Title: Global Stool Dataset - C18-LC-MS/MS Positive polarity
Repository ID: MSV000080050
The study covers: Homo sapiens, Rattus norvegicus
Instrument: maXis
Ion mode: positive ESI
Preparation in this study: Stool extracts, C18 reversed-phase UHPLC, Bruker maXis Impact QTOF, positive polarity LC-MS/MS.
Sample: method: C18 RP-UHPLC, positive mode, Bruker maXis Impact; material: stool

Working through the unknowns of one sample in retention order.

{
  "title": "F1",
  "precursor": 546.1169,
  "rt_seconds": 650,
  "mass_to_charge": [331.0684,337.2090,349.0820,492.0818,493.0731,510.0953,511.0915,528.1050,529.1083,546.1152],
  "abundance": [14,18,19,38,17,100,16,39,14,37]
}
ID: Ion formula probably C27H20N3O10+.
Structure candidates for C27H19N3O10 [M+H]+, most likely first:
  O=C(O)c1cc(N=C2C=C(Nc3ccc(O)c(C(=O)O)c3)C(=Nc3ccc(O)c(C(=O)O)c3)C=C2O)ccc1O 13%
  something else 87%
Peak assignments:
  349.0820 C19H13N2O5+
  492.0818 C27H14N3O7+
  510.0953 C27H16N3O8+
  528.1050 C27H18N3O9+
  546.1152 C27H20N3O10+ precursor

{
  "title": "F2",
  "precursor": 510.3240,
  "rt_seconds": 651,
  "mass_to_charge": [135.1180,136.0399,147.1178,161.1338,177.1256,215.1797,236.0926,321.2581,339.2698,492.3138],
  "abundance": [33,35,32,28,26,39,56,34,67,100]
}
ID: Ion formula probably C31H44NO5+.
Peak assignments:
  135.1180 C10H15+
  136.0399 C7H6NO2+
  147.1178 C11H15+
  161.1338 C12H17+
  215.1797 C16H23+
  236.0926 C12H14NO4+
  321.2581 C24H33+
  339.2698 C24H35O+
  492.3138 C31H42NO4+

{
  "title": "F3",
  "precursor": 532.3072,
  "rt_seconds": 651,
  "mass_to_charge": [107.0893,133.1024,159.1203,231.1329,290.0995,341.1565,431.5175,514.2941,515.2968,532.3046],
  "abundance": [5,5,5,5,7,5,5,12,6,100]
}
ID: Ion formula probably C31H43NNaO5+. This ion alone may not settle the call.

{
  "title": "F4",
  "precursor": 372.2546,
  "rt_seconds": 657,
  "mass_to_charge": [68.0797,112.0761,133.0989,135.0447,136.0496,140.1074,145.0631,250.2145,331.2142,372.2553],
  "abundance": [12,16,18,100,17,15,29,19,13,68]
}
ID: Ion formula probably C23H34NO3+. This scan alone may not settle the call.

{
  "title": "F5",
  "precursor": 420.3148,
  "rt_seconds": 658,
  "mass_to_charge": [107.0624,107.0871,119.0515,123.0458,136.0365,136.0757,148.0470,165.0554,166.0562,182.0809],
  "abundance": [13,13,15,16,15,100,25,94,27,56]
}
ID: Likely Tyr-C16:0, CCCCCCCCCCCCCCCC(=O)NC(Cc1ccc(O)cc1)C(=O)O or a close isomer (C25H41NO4, [M+H]+). Class: Carboxylic acids and derivatives.
Structure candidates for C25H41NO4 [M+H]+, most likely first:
  Tyr-C16:0, CCCCCCCCCCCCCCCC(=O)NC(Cc1ccc(O)cc1)C(=O)O 41%
  something else 59%
Peak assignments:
  107.0871 C8H11+
  123.0458 C7H7O2+
  136.0757 C8H10NO+
  165.0554 C9H9O3+
  182.0809 C9H12NO3+

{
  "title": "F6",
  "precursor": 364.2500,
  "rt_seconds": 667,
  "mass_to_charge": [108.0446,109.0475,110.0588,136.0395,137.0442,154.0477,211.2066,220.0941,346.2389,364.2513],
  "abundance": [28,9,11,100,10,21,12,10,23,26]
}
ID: C21H34NO4+; most likely C21H33NO4 as [M+H]+. No structure assigned.
Peak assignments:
  108.0446 C6H6NO+
  110.0588 C6H8NO+
  136.0395 C7H6NO2+
  211.2066 C14H27O+
  346.2389 C21H32NO3+
  364.2513 C21H34NO4+ precursor

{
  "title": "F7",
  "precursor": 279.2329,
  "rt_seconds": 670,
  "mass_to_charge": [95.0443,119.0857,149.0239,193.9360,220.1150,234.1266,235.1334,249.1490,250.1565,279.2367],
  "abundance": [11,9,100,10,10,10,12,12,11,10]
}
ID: Ion formula C18H31O2+; adduct and structure open. This scan alone may not settle the call. Much of the strong signal is not assigned to this ion.

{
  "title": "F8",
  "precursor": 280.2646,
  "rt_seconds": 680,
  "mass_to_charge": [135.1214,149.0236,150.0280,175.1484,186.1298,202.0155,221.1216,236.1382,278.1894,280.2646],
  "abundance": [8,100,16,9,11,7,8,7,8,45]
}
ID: Ion formula probably C18H34NO+. This scan alone may not settle the call. Much of the strong signal is not assigned to this ion.

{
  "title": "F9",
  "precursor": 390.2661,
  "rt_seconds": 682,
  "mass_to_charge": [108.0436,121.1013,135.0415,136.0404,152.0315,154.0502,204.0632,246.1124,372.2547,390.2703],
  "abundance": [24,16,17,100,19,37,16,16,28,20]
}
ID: Ion formula probably C23H36NO4+.
Peak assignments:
  108.0436 C6H6NO+
  121.1013 C9H13+
  136.0404 C7H6NO2+
  154.0502 C7H8NO3+
  246.1124 C14H16NO3+
  372.2547 C23H34NO3+

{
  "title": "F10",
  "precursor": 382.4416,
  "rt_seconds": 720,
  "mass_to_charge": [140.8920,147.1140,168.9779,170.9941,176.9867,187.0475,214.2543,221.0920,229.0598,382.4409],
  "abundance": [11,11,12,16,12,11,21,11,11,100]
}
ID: Ion formula probably C26H56N+. This scan alone may not settle the call. Much of the strong signal is not assigned to this ion.

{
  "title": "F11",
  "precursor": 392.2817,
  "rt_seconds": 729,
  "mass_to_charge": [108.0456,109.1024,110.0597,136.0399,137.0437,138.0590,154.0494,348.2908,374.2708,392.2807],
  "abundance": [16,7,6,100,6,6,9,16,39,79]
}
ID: Likely 5-(hexadecanoylamino)-2-hydroxybenzoic acid, CCCCCCCCCCCCCCCC(=O)Nc1ccc(O)c(C(=O)O)c1 or a close isomer (C23H37NO4, [M+H]+). Class: Benzene and substituted derivatives.
Structure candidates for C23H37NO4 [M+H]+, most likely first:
  5-(hexadecanoylamino)-2-hydroxybenzoic acid, CCCCCCCCCCCCCCCC(=O)Nc1ccc(O)c(C(=O)O)c1 74%
  something else 26%
Peak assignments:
  108.0456 C6H6NO+
  109.1024 C8H13+
  110.0597 C6H8NO+
  136.0399 C7H6NO2+
  154.0494 C7H8NO3+
  348.2908 C22H38NO2+
  374.2708 C23H36NO3+
  392.2807 C23H38NO4+ precursor

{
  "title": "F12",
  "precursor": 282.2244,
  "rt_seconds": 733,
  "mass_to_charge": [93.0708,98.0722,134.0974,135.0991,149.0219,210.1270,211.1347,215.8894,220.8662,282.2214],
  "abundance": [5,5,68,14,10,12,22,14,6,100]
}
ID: Ion formula probably C20H28N+.
Structure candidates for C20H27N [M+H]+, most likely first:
  DBDPA, CC(C)(C)c1ccc(Nc2ccc(C(C)(C)C)cc2)cc1 47%
  N-phenyl-4-(2,4,4-trimethylpentan-2-yl)aniline, CC(C)(C)CC(C)(C)c1ccc(Nc2ccccc2)cc1 6%
  something else 47%
Peak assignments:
  93.0708 C7H9+
  134.0974 C9H12N+
  210.1270 C15H16N+
  282.2214 C20H28N+ precursor

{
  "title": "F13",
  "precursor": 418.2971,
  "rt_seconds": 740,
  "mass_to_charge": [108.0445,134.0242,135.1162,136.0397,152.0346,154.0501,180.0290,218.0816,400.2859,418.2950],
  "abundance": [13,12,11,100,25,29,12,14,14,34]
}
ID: Ion formula probably C25H40NO4+. This scan alone may not settle the call.
Peak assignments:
  108.0445 C6H6NO+
  134.0242 C7H4NO2+
  135.1162 C10H15+
  136.0397 C7H6NO2+
  152.0346 C7H6NO3+
  154.0501 C7H8NO3+
  180.0290 C8H6NO4+
  218.0816 C12H12NO3+
  400.2859 C25H38NO3+
  418.2950 C25H40NO4+ precursor

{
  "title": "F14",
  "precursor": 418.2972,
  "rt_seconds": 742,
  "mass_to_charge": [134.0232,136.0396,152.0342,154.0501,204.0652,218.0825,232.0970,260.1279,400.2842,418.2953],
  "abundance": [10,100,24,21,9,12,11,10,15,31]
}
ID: Ion formula probably C25H40NO4+. This scan alone may not settle the call.
Peak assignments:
  134.0232 C7H4NO2+
  136.0396 C7H6NO2+
  152.0342 C7H6NO3+
  154.0501 C7H8NO3+
  204.0652 C11H10NO3+
  218.0825 C12H12NO3+
  232.0970 C13H14NO3+
  260.1279 C15H18NO3+
  400.2842 C25H38NO3+
  418.2953 C25H40NO4+ precursor

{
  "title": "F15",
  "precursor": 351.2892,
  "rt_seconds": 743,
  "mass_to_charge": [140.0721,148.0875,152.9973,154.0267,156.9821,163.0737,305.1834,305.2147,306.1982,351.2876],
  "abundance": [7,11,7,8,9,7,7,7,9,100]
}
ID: Ion formula C20H40NaO3+; adduct and structure open. This ion alone may not settle the call.

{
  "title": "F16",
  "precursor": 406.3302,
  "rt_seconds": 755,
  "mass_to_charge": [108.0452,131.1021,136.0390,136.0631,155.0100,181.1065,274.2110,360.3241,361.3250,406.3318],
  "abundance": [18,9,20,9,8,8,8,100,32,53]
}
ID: Ion formula probably C25H44NO3+. This scan alone may not settle the call.
Peak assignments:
  108.0452 C6H6NO+
  136.0390 C7H6NO2+
  360.3241 C24H42NO+
  406.3318 C25H44NO3+ precursor

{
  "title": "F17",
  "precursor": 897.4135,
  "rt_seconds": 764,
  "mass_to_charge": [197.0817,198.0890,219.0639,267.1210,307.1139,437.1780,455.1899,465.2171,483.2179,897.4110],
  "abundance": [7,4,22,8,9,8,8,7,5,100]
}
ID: C42H66NaO19+; most likely C42H66O19 as [M+Na]+. No structure assigned. This scan alone may not settle the call.
Structure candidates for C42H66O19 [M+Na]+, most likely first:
  CC(=O)OC1C(OC(=O)C(C)C)C(COC(=O)C(C)C)OC1(COC(=O)C(C)C)OC1OC(COC(=O)C(C)C)C(OC(=O)C(C)C)C(OC(=O)C(C)C)C1OC(=O)C(C)C 8%
  CC(=O)OCC1OC(OC2OC(COC(=O)C(C)C)C(OC(=O)C(C)C)C(OC(=O)C(C)C)C2OC(=O)C(C)C)C(OC(=O)C(C)C)C(OC(=O)C(C)C)C1OC(=O)C(C)C 7%
  CC(=O)OC1C(COC(=O)C(C)C)OC(OC2OC(COC(=O)C(C)C)C(OC(=O)C(C)C)C(OC(=O)C(C)C)C2OC(=O)C(C)C)C(OC(=O)C(C)C)C1OC(=O)C(C)C 6%
  something else 79%
Peak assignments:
  197.0817 C10H13O4+
  897.4110 C42H66NaO19+ precursor

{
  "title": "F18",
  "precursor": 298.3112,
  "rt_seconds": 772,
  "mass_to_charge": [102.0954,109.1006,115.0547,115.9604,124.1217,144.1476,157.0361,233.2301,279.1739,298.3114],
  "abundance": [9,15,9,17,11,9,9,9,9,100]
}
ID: Ion formula probably C19H40NO+. This scan alone may not settle the call.

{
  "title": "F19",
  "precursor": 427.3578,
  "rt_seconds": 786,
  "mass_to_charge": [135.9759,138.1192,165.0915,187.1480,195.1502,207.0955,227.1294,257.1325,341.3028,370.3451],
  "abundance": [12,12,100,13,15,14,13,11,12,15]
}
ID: Ion formula probably C29H47O2+. This scan alone may not settle the call. Much of the strong signal is not assigned to this ion.

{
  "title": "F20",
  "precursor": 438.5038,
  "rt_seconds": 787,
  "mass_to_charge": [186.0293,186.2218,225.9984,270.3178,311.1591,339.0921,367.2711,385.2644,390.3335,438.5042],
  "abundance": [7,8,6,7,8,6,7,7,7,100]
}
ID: Ion formula probably C30H64N+. This scan alone may not settle the call.

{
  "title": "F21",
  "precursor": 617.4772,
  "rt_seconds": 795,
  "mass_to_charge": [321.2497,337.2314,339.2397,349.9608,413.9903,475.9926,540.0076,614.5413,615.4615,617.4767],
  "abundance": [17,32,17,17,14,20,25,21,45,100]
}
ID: Ion formula probably C36H66NaO6+. This scan alone may not settle the call. Much of the strong signal is not assigned to this ion.

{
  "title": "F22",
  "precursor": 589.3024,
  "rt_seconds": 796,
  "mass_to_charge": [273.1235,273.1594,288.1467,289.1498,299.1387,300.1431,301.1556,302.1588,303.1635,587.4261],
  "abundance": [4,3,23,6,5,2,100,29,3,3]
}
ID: Tentatively CCC1=C(C)C(=O)NC1=Cc1[nH]c(Cc2[nH]c(CC3=NC(=O)C(C)=C3CC)c(CCC(=O)O)c2C)c(C)c1CCC(=O)O or a related isomer (C33H40N4O6, [M+H]+). Class: Tetrapyrroles and derivatives.
Structure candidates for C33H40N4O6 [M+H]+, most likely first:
  CCC1=C(C)C(=Cc2[nH]c(Cc3[nH]c(C=C4NC(=O)C(CC)=C4C)c(C)c3CCC(=O)O)c(CCC(=O)O)c2C)NC1=O 25%
  CCC1=C(C)C(=Cc2[nH]c(Cc3[nH]c(C=C4NC(=O)C(C)=C4CC)c(C)c3CCC(=O)O)c(CCC(=O)O)c2C)NC1=O 20%
  CCC1=C(C)C(=O)N=C1Cc1[nH]c(Cc2[nH]c(CC3=NC(=O)C(C)=C3CC)c(C)c2CCC(=O)O)c(CCC(=O)O)c1C 6%
  CCC1=C(C)C(=O)NC1=Cc1[nH]c(Cc2[nH]c(CC3=NC(=O)C(C)=C3CC)c(CCC(=O)O)c2C)c(C)c1CCC(=O)O 4%
  something else 45%
Peak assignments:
  273.1235 C15H17N2O3+
  288.1467 C13H22NO6+
  301.1556 C17H21N2O3+

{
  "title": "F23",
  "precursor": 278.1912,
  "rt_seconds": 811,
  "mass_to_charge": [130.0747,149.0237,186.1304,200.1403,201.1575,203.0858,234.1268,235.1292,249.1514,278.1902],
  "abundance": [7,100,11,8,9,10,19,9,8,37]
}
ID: Ion formula probably C20H24N+. This scan alone may not settle the call. Much of the strong signal is not assigned to this ion.

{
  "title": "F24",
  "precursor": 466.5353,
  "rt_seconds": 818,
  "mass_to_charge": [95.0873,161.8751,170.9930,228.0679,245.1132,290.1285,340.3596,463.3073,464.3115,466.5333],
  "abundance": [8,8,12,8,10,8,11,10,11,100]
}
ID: Ion formula probably C32H68N+. This scan alone may not settle the call.

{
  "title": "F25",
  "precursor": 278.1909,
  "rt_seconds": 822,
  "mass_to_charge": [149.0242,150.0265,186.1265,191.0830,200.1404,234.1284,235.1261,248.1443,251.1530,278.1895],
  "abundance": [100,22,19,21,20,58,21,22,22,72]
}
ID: Ion formula C20H24N+; adduct and structure open. This scan alone may not settle the call. Much of the strong signal is not assigned to this ion.

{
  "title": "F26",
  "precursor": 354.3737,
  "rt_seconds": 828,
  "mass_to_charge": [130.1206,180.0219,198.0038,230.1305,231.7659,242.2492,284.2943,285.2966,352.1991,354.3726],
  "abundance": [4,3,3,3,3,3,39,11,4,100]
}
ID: Tentatively N-undecyldodecanamide, CCCCCCCCCCCNC(=O)CCCCCCCCCCC or a related isomer (C23H47NO, [M+H]+).
Peak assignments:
  242.2492 C15H32NO+
  284.2943 C18H38NO+
  354.3726 C23H48NO+ precursor

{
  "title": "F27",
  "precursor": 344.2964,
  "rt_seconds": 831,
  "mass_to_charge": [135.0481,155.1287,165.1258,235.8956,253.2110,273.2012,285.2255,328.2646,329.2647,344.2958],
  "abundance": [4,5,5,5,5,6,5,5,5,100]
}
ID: Ion formula probably C23H38NO+. This scan alone may not settle the call.

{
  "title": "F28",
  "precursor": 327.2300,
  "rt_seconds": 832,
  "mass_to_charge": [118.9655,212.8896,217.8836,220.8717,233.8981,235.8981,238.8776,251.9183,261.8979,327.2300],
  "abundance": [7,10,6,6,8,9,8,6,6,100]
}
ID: Ion formula probably C20H32NaO2+. This ion alone may not settle the call.

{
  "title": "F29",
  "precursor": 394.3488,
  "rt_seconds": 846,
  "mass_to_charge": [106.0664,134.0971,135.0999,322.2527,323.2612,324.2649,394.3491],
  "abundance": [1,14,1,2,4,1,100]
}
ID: [M+H]+ of C28H43N, probably DODPA, CC(C)(C)CC(C)(C)c1ccc(Nc2ccc(C(C)(C)CC(C)(C)C)cc2)cc1. Class: Benzene and substituted derivatives.
Structure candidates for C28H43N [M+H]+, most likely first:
  DODPA, CC(C)(C)CC(C)(C)c1ccc(Nc2ccc(C(C)(C)CC(C)(C)C)cc2)cc1 71%
  CCCCCC(C)(C)c1ccc(Nc2ccc(C(C)(C)CCCCC)cc2)cc1 12%
  CCC(C)(C)C(C)(C)c1ccc(Nc2ccc(C(C)(C)C(C)(C)CC)cc2)cc1 4%
  something else 13%
Peak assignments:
  106.0664 C7H8N+
  134.0971 C9H12N+
  322.2527 C23H32N+ (*C(C)(C)c1ccc(Nc2ccc(C(C)(C)CC(C)(C)C)cc2)cc1)
  394.3491 C28H44N+ precursor

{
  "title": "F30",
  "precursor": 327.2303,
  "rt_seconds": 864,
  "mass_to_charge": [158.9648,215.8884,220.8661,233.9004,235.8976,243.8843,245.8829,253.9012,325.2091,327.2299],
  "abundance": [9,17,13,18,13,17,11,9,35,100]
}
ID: Ion formula probably C22H31O2+. This scan alone may not settle the call.

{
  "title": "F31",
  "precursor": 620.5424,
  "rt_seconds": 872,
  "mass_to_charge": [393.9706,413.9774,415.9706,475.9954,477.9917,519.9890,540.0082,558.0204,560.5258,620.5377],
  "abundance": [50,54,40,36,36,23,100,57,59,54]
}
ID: Reads as inorganic or metal-containing ion. This scan alone may not settle the call.

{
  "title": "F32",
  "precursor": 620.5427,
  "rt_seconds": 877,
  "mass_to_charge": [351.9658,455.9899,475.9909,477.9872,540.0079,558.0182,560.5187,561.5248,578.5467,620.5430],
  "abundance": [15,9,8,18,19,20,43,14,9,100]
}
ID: Reads as inorganic or metal-containing ion. This scan alone may not settle the call.

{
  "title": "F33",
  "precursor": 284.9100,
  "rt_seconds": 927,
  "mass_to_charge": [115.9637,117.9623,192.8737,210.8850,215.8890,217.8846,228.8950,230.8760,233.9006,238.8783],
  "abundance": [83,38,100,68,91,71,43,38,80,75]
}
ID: Reads as inorganic or metal-containing ion.

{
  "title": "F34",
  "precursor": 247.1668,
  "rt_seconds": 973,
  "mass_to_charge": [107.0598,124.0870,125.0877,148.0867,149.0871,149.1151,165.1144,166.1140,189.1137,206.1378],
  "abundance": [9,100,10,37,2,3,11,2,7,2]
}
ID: Ion formula probably C12H19N6+.
Peak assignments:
  107.0598 C6H7N2+
  124.0870 C6H10N3+
  148.0867 C8H10N3+
  165.1144 C8H13N4+
  189.1137 C10H13N4+
